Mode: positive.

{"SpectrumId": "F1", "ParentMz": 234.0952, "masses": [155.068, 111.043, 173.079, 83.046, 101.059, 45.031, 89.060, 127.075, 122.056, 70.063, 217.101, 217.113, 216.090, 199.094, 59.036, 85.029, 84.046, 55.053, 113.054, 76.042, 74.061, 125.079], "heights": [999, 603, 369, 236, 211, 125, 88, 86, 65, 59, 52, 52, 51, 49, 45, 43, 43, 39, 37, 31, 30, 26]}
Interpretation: Tentative composition C9H16NO6+. Estimated probability 0.88. Eluted at 6.2 min.
Peaks: 173.079 C8H13O4+ loss of CH3NO2; 155.068 C8H11O3+ loss of CH5NO3; 127.075 C7H11O2+; 111.043 C6H7O2+; 101.059 C5H9O2+; 89.060 C4H9O2+; 85.029 C4H5O2+; 70.063 C4H8N+

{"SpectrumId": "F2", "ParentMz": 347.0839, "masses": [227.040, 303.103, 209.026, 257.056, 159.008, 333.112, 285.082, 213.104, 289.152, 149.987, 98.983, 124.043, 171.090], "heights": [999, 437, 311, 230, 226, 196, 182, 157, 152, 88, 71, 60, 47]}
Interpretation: C11H20KN2O8+; most likely C11H20N2O8 as [M+K]+. No structure assigned. Another ion of the same compound would help confirm this. Estimated probability 0.82. Eluted at 6.3 min.
Peaks: 285.082 C10H18KN2O5+ loss of CH2O3; 227.040 C7H12KN2O4+; 209.026 C6H9O8+; 98.983 C2H4KO2+

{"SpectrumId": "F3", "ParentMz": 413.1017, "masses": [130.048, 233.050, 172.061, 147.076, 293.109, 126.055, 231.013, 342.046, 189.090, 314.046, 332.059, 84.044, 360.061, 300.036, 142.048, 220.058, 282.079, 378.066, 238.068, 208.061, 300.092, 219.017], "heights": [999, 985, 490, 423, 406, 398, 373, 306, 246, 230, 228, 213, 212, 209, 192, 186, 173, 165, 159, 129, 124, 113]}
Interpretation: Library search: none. No formula scored well. Mass differences fit H2O + NH3 to 378.066. Eluted at 6.3 min.

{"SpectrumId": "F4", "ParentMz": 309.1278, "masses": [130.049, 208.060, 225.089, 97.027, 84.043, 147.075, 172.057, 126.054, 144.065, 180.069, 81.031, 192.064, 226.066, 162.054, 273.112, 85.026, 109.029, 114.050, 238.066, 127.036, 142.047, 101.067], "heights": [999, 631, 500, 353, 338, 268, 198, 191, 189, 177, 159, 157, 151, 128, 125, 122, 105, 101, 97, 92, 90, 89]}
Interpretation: Tentatively NC(=O)CCC(NCC(=O)C(O)C(O)C(O)CO)C(=O)O or a related isomer (C11H20N2O8, [M+H]+). Class: Carboxylic acids and derivatives. Estimated probability 0.52. Eluted at 6.3 min.
Chance of each structure for C11H20N2O8 [M+H]+: NC(=O)CCC(NCC(=O)C(O)C(O)C(O)CO)C(=O)O (0.25); NC(=O)CCC(NC(C=O)C(O)C(O)C(O)CO)C(=O)O (in silico) (0.03); other (0.72)
Peaks: 208.060 C10H10NO4+; 192.064 C10H10NO3+; 172.057 C7H10NO4+; 162.054 C9H8NO2+; 147.075 C5H11N2O3+; 144.065 C6H10NO3+; 142.047 C6H8NO3+; 130.049 C5H8NO3+; 126.054 C6H8NO2+; 109.029 C6H5O2+; 97.027 C5H5O2+; 85.026 C4H5O2+; 84.043 C4H6NO+; 81.031 C5H5O+

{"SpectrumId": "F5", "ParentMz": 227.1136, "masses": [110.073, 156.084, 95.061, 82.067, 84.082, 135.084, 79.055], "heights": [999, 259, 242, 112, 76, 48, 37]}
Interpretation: Tentatively Carnosine, NCCC(=O)NC(Cc1cnc[nH]1)C(=O)O or a related isomer (C9H14N4O3, [M+H]+). Estimated probability 0.66. Eluted at 6.4 min.
Chance of each structure for C9H14N4O3 [M+H]+: Carnosine, NCCC(=O)NC(Cc1cnc[nH]1)C(=O)O (0.47); Alanylhistidine, CC(N)C(=O)NC(Cc1cnc[nH]1)C(=O)O (0.07); other (0.46)
Peaks: 95.061 C5H7N2+; 84.082 C5H10N+

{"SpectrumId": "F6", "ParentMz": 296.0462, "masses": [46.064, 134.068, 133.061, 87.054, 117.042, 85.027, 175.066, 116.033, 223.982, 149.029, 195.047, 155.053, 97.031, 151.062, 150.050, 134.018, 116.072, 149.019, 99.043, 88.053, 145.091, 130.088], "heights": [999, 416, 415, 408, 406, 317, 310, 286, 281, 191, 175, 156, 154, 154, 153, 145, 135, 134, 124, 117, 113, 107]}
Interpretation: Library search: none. No formula scored well. Fragments with one fitting formula: 116.033 C4H6NO3+, 87.054 C3H7N2O+, 46.064 C2H8N+. Eluted at 6.4 min.

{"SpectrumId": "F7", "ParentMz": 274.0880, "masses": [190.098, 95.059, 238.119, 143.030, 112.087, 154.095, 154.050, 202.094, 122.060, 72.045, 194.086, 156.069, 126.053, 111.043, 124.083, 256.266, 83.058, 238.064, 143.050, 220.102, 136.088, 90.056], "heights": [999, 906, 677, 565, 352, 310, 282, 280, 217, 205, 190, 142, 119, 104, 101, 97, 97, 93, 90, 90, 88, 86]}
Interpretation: Ion formula C9H17NNaO7+; adduct and structure open. Another ion of the same compound would help confirm this. Eluted at 6.2 min.

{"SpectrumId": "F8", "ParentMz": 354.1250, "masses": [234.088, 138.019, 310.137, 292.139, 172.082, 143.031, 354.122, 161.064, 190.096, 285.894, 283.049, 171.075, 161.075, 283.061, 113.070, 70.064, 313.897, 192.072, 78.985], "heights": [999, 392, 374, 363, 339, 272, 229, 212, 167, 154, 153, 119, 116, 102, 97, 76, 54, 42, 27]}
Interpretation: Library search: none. No formula scored well. Mass differences fit CO2 to 310.137. Fragments with one fitting formula: 70.064 C4H8N+. Eluted at 6.2 min.

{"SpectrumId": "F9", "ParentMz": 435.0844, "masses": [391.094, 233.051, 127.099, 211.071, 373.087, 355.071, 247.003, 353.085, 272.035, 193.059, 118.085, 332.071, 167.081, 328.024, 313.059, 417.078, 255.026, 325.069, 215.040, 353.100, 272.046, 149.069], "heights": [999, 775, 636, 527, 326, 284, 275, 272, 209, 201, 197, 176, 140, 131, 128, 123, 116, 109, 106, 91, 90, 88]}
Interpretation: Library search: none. No formula scored well. Mass differences fit CO2 to 391.094, C6H12O6 to 255.026. Fragments with one fitting formula: 118.085 C5H12NO2+. Eluted at 6.3 min.

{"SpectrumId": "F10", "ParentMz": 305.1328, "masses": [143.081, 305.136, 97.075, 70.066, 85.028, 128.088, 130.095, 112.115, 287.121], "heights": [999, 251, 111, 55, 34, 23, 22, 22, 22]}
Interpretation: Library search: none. Ranked ion formulas (unconfirmed): C12H21N2O7+ (82% of fragment height). Top candidate: [M+H]+ of C12H20N2O7. If C12H21N2O7+: peaks explained: 143.081 C6H11N2O2+, 97.075 C5H9N2+, 70.066 C4H8N+. Mass differences fit C6H10O5 to 143.081. Eluted at 6.6 min.

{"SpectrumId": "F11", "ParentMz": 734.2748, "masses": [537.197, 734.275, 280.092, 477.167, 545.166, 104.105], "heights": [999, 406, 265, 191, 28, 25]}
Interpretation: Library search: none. Ranked ion formulas (unconfirmed): C39H44NO13+ (100% of fragment height). Eluted at 6.2 min.

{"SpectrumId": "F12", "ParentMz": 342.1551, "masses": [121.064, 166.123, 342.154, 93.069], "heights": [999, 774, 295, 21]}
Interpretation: C16H24NO7+; most likely C16H23NO7 as [M+H]+. No structure assigned. Estimated probability 0.81. Eluted at 6.3 min.
Peaks: 342.154 C16H24NO7+ precursor; 166.123 C10H16NO+; 121.064 C8H9O+

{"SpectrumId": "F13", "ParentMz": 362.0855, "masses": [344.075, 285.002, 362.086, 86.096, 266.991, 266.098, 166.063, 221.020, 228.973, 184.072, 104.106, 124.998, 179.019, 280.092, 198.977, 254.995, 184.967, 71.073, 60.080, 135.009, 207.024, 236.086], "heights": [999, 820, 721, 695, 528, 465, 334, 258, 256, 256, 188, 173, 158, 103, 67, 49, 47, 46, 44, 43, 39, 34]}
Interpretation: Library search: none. No formula scored well. Mass differences fit H2O to 344.075. Fragments with one fitting formula: 104.106 C5H14NO+, 86.096 C5H12N+. Commonly read as 104.106 (choline), though other structures fit. Eluted at 6.1 min.

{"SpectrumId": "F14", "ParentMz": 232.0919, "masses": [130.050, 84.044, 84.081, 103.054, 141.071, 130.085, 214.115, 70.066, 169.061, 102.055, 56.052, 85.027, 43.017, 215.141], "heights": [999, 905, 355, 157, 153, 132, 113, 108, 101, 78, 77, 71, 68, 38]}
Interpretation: Tentative composition C8H14N3O5+. Estimated probability 0.51. Eluted at 6.4 min.
Peaks: 169.061 C7H9N2O3+ loss of CH5NO2; 130.085 C6H12NO2+; 130.050 C5H8NO3+; 102.055 C4H8NO2+; 85.027 C4H5O2+; 84.081 C5H10N+; 84.044 C4H6NO+; 70.066 C4H8N+; 43.017 C2H3O+

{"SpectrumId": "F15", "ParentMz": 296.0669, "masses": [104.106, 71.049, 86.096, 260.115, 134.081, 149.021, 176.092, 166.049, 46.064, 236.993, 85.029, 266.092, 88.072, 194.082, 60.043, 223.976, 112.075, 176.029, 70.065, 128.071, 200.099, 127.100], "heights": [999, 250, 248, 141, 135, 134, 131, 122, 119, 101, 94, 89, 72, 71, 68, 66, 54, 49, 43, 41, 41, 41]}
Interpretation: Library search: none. Ranked ion formulas (unconfirmed): C12H14N3O4S+ (87% of fragment height). Top candidate: [M+H]+ of C12H13N3O4S. If C12H14N3O4S+: fragment formulas: 236.993 C9H5N2O4S+, 194.082 C10H12NO3+, 166.049 C8H8NO3+, 128.071 C6H10NO2+, 112.075 C6H10NO+, 85.029 C4H5O2+, 71.049 C4H7O+, 70.065 C4H8N+, 60.043 C2H6NO+, 46.064 C2H8N+. Mass differences fit C3H9N to 236.993. Eluted at 6.1 min.

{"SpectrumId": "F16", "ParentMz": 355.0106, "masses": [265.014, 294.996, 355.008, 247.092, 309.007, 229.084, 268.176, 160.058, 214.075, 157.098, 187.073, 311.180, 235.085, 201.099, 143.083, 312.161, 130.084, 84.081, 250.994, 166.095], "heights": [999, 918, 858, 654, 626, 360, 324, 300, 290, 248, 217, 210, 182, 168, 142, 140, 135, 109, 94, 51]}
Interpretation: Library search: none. No formula scored well. Mass differences fit CH2O2 to 309.007. Fragments with one fitting formula: 84.081 C5H10N+. Eluted at 6.5 min.

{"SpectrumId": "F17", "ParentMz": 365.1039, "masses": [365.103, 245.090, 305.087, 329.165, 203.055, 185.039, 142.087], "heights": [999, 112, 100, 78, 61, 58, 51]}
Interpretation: C12H22NaO11+; most likely C12H22O11 as [M+Na]+. No structure assigned. Eluted at 6.3 min.

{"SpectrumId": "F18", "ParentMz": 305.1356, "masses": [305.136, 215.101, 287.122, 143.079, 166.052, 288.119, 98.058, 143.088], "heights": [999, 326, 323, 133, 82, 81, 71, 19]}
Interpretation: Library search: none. Ranked ion formulas (unconfirmed): C12H21N2O7+ (83% of fragment height). Eluted at 6.4 min.

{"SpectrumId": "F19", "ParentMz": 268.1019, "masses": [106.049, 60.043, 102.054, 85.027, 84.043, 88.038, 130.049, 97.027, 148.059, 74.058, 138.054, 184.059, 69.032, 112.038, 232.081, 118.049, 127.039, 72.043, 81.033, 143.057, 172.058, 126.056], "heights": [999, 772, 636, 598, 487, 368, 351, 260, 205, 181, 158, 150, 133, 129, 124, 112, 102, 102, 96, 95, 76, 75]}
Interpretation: [M+H]+ of C9H17NO8; best candidate, uncertain: O=C(O)C(CO)NC1OC(CO)C(O)C(O)C1O. Estimated probability 0.59. Eluted at 6.3 min.
Chance of each structure for C9H17NO8 [M+H]+: O=C(O)C(CO)NC1OC(CO)C(O)C(O)C1O (0.59); O-(alpha-mannosyl)-serine, NC(COC1OC(CO)C(O)C(O)C1O)C(=O)O (0.06); N-(1-Deoxy-1-fructosyl)serine, O=C(O)C(CO)NCC1(O)OC(CO)C(O)C1O (0.03); other (0.32)
Peaks: 232.081 C9H14NO6+ loss of 2 H2O; 184.059 C8H10NO4+ loss of CH8O4; 172.058 C7H10NO4+ loss of C2H8O4; 148.059 C5H10NO4+; 138.054 C7H8NO2+; 130.049 C5H8NO3+; 127.039 C6H7O3+; 118.049 C4H8NO3+; 112.038 C5H6NO2+; 106.049 C3H8NO3+; 102.054 C4H8NO2+; 97.027 C5H5O2+; 88.038 C3H6NO2+; 85.027 C4H5O2+; 84.043 C4H6NO+; 81.033 C5H5O+; 74.058 C3H8NO+; 72.043 C3H6NO+; 69.032 C4H5O+; 60.043 C2H6NO+

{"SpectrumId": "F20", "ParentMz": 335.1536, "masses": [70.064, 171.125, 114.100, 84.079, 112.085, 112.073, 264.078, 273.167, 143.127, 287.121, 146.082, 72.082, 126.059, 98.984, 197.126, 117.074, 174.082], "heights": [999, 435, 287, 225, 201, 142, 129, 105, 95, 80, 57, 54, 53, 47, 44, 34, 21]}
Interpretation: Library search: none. No formula scored well. Fragments with one fitting formula: 84.079 C5H10N+, 72.082 C4H10N+, 70.064 C4H8N+. Commonly read as 84.079 (lysine or pipecolate immonium), 70.064 (proline immonium), though other structures fit. Eluted at 6.6 min.

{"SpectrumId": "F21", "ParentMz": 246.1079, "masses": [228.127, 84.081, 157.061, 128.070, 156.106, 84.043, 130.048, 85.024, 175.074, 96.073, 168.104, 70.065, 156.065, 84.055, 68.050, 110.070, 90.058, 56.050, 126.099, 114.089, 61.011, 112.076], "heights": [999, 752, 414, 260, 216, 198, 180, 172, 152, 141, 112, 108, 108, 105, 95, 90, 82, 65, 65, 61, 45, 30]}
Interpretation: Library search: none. No formula scored well. Mass differences fit C6H10O5 to 84.055. Fragments with one fitting formula: 84.081 C5H10N+, 70.065 C4H8N+, 68.050 C4H6N+, 56.050 C3H6N+. Commonly read as 84.081 (lysine or pipecolate immonium), though other structures fit. Eluted at 6.5 min.

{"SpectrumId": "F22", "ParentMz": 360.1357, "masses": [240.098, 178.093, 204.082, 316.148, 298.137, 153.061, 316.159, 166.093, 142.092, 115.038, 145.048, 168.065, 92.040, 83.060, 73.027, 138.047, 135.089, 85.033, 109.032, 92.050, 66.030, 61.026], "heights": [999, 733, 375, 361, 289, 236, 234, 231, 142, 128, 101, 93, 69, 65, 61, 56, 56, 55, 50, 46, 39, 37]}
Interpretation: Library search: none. No formula scored well. Mass differences fit CO2 to 316.148. Fragments with one fitting formula: 73.027 C3H5O2+. Eluted at 6.2 min.

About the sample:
Study design: Metabolites in vinegar were profiled by UPLC-QTOF-MS.
Preparation in this study: UPLC-QTOF-MS of vinegar, positive mode.
This injection: run type: pooled QC; method: positive mode UPLC-QTOF
Project: Analysis of metabolites in vinegar using UPLC-Qtof-MS
Tags: vinegar
